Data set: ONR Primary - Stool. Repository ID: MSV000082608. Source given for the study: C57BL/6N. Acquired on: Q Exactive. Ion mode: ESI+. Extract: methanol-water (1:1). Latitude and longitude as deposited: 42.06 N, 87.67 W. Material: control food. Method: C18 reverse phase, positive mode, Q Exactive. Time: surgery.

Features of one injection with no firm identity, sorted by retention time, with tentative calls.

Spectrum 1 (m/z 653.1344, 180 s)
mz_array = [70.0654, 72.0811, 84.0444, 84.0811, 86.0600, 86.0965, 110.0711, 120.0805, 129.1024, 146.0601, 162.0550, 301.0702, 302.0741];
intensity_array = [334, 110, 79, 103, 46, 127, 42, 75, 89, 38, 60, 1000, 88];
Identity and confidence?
Fragments with one fitting formula: 129.1024 C6H13N2O+, 120.0805 C8H10N+, 86.0965 C5H12N+, 84.0811 C5H10N+, 84.0444 C4H6NO+, 72.0811 C4H10N+, 70.0654 C4H8N+. Commonly read as 70.0654 (proline immonium), though other structures fit. Tentative formulas, best first: C20H33N2O20S+ (96% of fragment height).

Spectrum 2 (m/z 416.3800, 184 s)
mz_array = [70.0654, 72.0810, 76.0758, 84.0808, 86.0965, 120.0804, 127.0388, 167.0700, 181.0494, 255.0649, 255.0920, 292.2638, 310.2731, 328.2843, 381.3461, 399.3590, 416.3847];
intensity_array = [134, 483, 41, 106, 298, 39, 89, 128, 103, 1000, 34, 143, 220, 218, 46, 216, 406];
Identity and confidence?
Fragments with one fitting formula: 127.0388 C6H7O3+, 86.0965 C5H12N+, 84.0808 C5H10N+, 72.0810 C4H10N+, 70.0654 C4H8N+. Commonly read as 86.0965 (leucine or isoleucine immonium), though other structures fit.

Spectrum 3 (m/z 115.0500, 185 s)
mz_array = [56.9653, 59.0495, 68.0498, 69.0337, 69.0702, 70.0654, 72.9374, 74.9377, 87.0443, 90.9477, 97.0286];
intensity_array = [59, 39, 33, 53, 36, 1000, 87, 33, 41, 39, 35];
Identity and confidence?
Ion formula probably C4H7N2O2+. This spectrum alone may not be enough to confirm it. Some main peaks are unassigned, so the spectrum may be mixed.

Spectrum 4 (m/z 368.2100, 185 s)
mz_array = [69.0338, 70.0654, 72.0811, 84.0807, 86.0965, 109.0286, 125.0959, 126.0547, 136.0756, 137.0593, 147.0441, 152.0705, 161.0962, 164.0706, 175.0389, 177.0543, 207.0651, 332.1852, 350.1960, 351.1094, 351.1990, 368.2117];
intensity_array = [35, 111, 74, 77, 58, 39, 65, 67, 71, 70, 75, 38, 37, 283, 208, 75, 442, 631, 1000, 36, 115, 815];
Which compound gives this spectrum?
Fragments with one fitting formula: 136.0756 C8H10NO+, 126.0547 C6H8NO2+, 125.0959 C8H13O+, 86.0965 C5H12N+, 84.0807 C5H10N+, 72.0811 C4H10N+, 70.0654 C4H8N+.

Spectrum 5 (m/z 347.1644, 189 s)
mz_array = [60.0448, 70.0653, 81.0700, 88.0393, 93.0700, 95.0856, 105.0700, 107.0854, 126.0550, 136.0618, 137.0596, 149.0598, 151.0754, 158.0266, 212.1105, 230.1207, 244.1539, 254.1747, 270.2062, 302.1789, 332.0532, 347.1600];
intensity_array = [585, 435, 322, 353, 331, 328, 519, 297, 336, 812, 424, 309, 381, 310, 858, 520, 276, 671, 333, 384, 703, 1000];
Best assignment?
Fragments with one fitting formula: 151.0754 C9H11O2+, 136.0618 C5H6N5+, 126.0550 C6H8NO2+, 107.0854 C8H11+, 105.0700 C8H9+, 95.0856 C7H11+, 93.0700 C7H9+, 88.0393 C3H6NO2+, 81.0700 C6H9+, 70.0653 C4H8N+, 60.0448 C2H6NO+. Commonly read as 136.0618 (protonated adenine), 70.0653 (proline immonium), though other structures fit.

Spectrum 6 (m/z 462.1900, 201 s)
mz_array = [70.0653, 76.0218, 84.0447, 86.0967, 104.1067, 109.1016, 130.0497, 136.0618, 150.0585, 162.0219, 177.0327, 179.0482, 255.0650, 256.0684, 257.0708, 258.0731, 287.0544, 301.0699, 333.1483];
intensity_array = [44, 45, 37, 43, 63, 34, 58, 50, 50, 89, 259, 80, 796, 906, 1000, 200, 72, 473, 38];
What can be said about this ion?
Fragments with one fitting formula: 130.0497 C5H8NO3+, 104.1067 C5H14NO+. Tentative formulas, best first: C19H32N3O8S+ (97% of fragment height).

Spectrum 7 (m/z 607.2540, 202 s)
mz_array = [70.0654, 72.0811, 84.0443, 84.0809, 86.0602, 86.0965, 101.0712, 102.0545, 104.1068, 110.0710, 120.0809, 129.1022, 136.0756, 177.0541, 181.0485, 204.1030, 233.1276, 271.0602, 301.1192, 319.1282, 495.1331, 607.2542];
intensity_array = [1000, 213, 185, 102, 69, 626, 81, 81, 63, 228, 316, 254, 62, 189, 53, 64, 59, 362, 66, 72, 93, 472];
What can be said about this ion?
Fragments with one fitting formula: 136.0756 C8H10NO+, 129.1022 C6H13N2O+, 120.0809 C8H10N+, 110.0710 C5H8N3+, 104.1068 C5H14NO+, 102.0545 C4H8NO2+, 101.0712 C4H9N2O+, 86.0965 C5H12N+, 86.0602 C4H8NO+, 84.0809 C5H10N+, 84.0443 C4H6NO+, 72.0811 C4H10N+, 70.0654 C4H8N+. Commonly read as 120.0809 (phenylalanine immonium), 110.0710 (histidine immonium), 86.0965 (leucine or isoleucine immonium), though other structures fit. Tentative formulas, best first: C27H39N6O8S+ (93% of fragment height).

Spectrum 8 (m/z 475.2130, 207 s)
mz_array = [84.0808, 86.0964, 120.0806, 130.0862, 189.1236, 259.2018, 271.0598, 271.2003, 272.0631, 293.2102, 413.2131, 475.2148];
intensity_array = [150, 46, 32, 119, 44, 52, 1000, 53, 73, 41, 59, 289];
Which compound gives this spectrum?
Fragments with one fitting formula: 130.0862 C6H12NO2+, 84.0808 C5H10N+.

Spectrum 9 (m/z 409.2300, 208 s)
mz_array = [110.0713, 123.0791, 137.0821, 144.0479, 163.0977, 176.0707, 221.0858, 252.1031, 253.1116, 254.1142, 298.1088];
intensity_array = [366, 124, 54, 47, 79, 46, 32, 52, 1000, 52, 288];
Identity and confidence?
Fragments with one fitting formula: 163.0977 C8H11N4+, 137.0821 C6H9N4+, 110.0713 C5H8N3+. Commonly read as 110.0713 (histidine immonium), though other structures fit.

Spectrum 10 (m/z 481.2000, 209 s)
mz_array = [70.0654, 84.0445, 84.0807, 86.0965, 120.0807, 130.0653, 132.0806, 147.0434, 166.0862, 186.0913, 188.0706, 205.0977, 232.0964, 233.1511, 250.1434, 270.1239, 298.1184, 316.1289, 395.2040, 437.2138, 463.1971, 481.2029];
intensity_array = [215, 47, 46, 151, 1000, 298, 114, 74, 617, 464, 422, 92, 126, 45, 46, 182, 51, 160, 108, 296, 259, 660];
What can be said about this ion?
Fragments with one fitting formula: 132.0806 C9H10N+, 130.0653 C9H8N+, 120.0807 C8H10N+, 86.0965 C5H12N+, 70.0654 C4H8N+. Commonly read as 130.0653 (indole methylene), 120.0807 (phenylalanine immonium), 86.0965 (leucine or isoleucine immonium), though other structures fit. Tentative formulas, best first: C23H33N2O7S+ (81% of fragment height).

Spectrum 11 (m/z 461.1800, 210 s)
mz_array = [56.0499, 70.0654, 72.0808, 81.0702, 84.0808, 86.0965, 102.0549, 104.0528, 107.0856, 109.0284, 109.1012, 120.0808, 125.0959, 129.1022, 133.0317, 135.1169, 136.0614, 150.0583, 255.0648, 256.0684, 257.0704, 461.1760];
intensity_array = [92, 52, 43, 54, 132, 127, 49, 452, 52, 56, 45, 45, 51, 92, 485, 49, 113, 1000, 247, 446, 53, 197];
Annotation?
Fragments with one fitting formula: 136.0614 C5H6N5+, 129.1022 C6H13N2O+, 125.0959 C8H13O+, 109.0284 C6H5O2+, 107.0856 C8H11+, 86.0965 C5H12N+, 84.0808 C5H10N+, 81.0702 C6H9+, 70.0654 C4H8N+, 56.0499 C3H6N+.

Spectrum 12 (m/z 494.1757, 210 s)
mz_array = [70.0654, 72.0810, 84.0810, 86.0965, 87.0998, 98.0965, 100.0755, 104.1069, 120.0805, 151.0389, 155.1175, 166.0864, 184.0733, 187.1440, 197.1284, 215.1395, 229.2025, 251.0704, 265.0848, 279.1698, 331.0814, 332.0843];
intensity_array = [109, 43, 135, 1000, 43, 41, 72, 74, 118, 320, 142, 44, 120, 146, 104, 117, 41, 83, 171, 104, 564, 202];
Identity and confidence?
Fragments with one fitting formula: 155.1175 C8H15N2O+, 120.0805 C8H10N+, 104.1069 C5H14NO+, 100.0755 C5H10NO+, 86.0965 C5H12N+, 84.0810 C5H10N+, 70.0654 C4H8N+.

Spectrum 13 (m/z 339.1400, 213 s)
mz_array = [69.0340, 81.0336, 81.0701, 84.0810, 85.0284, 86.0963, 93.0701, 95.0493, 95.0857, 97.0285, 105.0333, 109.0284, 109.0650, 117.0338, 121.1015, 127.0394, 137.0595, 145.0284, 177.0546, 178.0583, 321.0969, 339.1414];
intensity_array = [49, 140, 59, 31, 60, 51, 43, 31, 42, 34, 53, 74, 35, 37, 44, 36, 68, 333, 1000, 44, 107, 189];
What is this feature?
Fragments with one fitting formula: 109.0284 C6H5O2+, 86.0963 C5H12N+, 85.0284 C4H5O2+, 81.0701 C6H9+, 81.0336 C5H5O+.

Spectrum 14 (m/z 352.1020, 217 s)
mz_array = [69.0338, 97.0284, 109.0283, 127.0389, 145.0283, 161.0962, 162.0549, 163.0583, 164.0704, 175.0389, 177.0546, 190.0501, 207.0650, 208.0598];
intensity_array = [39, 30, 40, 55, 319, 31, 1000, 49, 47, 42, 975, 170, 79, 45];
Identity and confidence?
Ion formula probably C16H18NO8+. Estimated probability 0.55.
Annotated peaks: 208.0598 C10H10NO4+ (C6H8O4 lost) | 207.0650 C11H11O4+ (C5H7NO4 lost) | 190.0501 C10H8NO3+ (C6H10O5 lost) | 177.0546 C10H9O3+ (C6H9NO5 lost) | 175.0389 C10H7O3+ (C6H11NO5 lost) | 164.0704 C9H10NO2+ (C7H8O6 lost) | 162.0549 C9H8NO2+ (C7H10O6 lost) | 145.0283 C9H5O2+ | 127.0389 C6H7O3+

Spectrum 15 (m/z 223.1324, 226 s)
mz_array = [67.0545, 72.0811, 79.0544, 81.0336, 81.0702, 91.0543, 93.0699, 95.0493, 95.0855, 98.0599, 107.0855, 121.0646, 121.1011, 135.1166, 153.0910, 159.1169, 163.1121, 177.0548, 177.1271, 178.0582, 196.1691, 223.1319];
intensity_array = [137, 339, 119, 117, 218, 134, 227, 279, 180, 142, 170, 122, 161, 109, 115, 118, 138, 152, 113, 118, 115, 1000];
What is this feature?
Mass differences fit CH2O2 to 177.1271, C2H4O2 to 163.1121, CH2O2 + H2O to 159.1169. Fragments with one fitting formula: 163.1121 C11H15O+, 159.1169 C12H15+, 135.1166 C10H15+, 121.1011 C9H13+, 121.0646 C8H9O+, 107.0855 C8H11+, 95.0855 C7H11+, 95.0493 C6H7O+, 93.0699 C7H9+, 91.0543 C7H7+, 81.0702 C6H9+, 81.0336 C5H5O+, 79.0544 C6H7+, 72.0811 C4H10N+, 67.0545 C5H7+. Commonly read as 91.0543 (benzyl or tropylium), though other structures fit.

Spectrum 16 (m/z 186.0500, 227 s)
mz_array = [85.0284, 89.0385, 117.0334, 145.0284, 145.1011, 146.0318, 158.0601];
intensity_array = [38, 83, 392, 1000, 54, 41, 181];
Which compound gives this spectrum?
Unassigned.

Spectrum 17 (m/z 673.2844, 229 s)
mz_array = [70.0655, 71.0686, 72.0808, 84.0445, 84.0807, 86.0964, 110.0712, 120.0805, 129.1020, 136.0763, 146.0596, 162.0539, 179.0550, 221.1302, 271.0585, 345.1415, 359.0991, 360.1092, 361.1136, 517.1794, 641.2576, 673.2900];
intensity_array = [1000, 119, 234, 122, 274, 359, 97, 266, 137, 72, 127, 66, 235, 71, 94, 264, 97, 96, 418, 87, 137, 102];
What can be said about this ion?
Mass differences fit CH4O to 641.2576. Fragments with one fitting formula: 136.0763 C8H10NO+, 129.1020 C6H13N2O+, 120.0805 C8H10N+, 110.0712 C5H8N3+, 86.0964 C5H12N+, 84.0807 C5H10N+, 84.0445 C4H6NO+, 72.0808 C4H10N+, 70.0655 C4H8N+. Commonly read as 120.0805 (phenylalanine immonium), 86.0964 (leucine or isoleucine immonium), 84.0807 (lysine or pipecolate immonium), though other structures fit.

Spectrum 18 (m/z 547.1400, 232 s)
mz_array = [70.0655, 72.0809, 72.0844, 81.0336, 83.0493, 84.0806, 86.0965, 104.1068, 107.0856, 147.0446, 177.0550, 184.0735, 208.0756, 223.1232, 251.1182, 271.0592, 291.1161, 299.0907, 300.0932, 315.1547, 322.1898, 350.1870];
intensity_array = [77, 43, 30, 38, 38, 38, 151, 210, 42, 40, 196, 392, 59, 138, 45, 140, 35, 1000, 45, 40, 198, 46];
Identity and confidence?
Tentative formulas, best first: C21H27N2O15+ (97% of fragment height). Top candidate: [M+H]+ of C21H26N2O15. If C21H27N2O15+: fragment formulas: 315.1547 C14H23N2O6+, 299.0907 C17H15O5+, 271.0592 C15H11O5+, 251.1182 C16H15N2O+, 223.1232 C15H15N2+, 208.0756 C14H10NO+, 177.0550 C10H9O3+, 147.0446 C9H7O2+, 107.0856 C8H11+, 104.1068 C5H14NO+, 86.0965 C5H12N+, 72.0809 C4H10N+, 70.0655 C4H8N+.

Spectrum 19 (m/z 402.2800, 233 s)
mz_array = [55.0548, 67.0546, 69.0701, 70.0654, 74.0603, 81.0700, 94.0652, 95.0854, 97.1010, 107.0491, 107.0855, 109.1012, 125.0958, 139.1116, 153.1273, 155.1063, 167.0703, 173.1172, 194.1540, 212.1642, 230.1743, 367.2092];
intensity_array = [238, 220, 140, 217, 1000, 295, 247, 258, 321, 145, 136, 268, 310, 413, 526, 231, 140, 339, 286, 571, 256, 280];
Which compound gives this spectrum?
Fragments with one fitting formula: 173.1172 C9H17O3+, 155.1063 C9H15O2+, 153.1273 C10H17O+, 139.1116 C9H15O+, 125.0958 C8H13O+, 109.1012 C8H13+, 107.0855 C8H11+, 107.0491 C7H7O+, 97.1010 C7H13+, 95.0854 C7H11+, 94.0652 C6H8N+, 81.0700 C6H9+, 74.0603 C3H8NO+, 70.0654 C4H8N+, 69.0701 C5H9+, 67.0546 C5H7+, 55.0548 C4H7+. Commonly read as 70.0654 (proline immonium), though other structures fit.

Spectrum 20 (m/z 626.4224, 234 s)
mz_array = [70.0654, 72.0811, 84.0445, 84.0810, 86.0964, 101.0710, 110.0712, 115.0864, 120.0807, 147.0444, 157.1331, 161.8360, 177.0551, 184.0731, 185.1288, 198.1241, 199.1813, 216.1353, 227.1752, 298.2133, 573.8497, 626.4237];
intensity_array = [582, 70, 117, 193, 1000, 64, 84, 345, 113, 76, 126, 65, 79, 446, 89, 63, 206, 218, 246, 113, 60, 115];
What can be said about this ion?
Fragments with one fitting formula: 120.0807 C8H10N+, 115.0864 C5H11N2O+, 110.0712 C5H8N3+, 101.0710 C4H9N2O+, 86.0964 C5H12N+, 84.0810 C5H10N+, 84.0445 C4H6NO+, 72.0811 C4H10N+, 70.0654 C4H8N+. Commonly read as 84.0810 (lysine or pipecolate immonium), 70.0654 (proline immonium), though other structures fit.

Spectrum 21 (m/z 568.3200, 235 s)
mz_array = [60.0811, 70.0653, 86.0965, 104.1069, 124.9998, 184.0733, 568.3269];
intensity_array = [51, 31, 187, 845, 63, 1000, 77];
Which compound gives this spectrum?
Fragments with one fitting formula: 104.1069 C5H14NO+, 86.0965 C5H12N+, 60.0811 C3H10N+. Commonly read as 104.1069 (choline), though other structures fit.

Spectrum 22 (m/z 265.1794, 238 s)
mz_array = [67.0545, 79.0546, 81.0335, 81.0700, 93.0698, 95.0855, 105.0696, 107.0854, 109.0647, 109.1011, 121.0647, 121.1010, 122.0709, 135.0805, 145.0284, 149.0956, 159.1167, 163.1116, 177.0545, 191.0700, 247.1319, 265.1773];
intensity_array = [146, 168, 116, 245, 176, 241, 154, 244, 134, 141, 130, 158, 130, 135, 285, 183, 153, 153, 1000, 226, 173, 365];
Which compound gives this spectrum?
Composition C16H25O3+; not identified further. Estimated probability 1.00.
Annotated peaks: 265.1773 precursor | 163.1116 C11H15O+ (C5H10O2 lost) | 159.1167 C12H15+ (C4H10O3 lost) | 149.0956 C10H13O+ (C6H12O2 lost) | 135.0805 C9H11O+ (C7H14O2 lost) | 121.1010 C9H13+ (C7H12O3 lost) | 121.0647 C8H9O+ (C8H16O2 lost) | 109.1011 C8H13+ (C8H12O3 lost) | 109.0647 C7H9O+ (C9H16O2 lost) | 107.0854 C8H11+ (C8H14O3 lost) | 105.0696 C8H9+ (C8H16O3 lost) | 95.0855 C7H11+ (C9H14O3 lost) | 93.0698 C7H9+ (C9H16O3 lost) | 81.0700 C6H9+ (C10H16O3 lost) | 81.0335 C5H5O+ (C11H20O2 lost) | 79.0546 C6H7+ (C10H18O3 lost) | 67.0545 C5H7+ (C11H18O3 lost)
